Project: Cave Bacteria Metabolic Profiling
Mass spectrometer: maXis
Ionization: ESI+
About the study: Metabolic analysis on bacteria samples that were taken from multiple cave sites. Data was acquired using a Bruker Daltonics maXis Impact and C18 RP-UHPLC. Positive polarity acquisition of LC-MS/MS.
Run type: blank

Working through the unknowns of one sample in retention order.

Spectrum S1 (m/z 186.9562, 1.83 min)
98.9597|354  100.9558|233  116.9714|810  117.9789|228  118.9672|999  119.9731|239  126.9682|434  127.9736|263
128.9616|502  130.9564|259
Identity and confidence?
Reads as inorganic or metal-containing ion.

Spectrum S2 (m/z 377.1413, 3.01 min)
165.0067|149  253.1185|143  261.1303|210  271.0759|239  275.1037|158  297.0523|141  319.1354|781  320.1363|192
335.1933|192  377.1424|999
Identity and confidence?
Tentative composition C17H21N4O6+. A better scan would help confirm this. Some main peaks are unassigned, so the spectrum may be mixed.

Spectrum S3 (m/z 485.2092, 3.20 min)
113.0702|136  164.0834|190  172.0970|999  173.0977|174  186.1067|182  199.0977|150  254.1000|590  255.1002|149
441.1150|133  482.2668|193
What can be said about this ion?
Tentative composition C20H34N2NaO10+. A better scan would help confirm this.
Peak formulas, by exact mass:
  172.0970 = C8H14NO3+
  199.0977 = C10H15O4+

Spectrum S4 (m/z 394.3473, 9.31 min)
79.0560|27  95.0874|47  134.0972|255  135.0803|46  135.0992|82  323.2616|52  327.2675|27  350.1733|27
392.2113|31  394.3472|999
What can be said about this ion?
Tentatively DODPA, CC(C)(C)CC(C)(C)c1ccc(Nc2ccc(C(C)(C)CC(C)(C)C)cc2)cc1 or a related isomer (C28H43N, [M+H]+).
Chance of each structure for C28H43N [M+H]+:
  DODPA, CC(C)(C)CC(C)(C)c1ccc(Nc2ccc(C(C)(C)CC(C)(C)C)cc2)cc1: 0.21
  none of these: 0.79
Peak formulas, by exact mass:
  79.0560 = C6H7+
  95.0874 = C7H11+
  134.0972 = C9H12N+
  394.3472 = C28H44N+ (precursor)
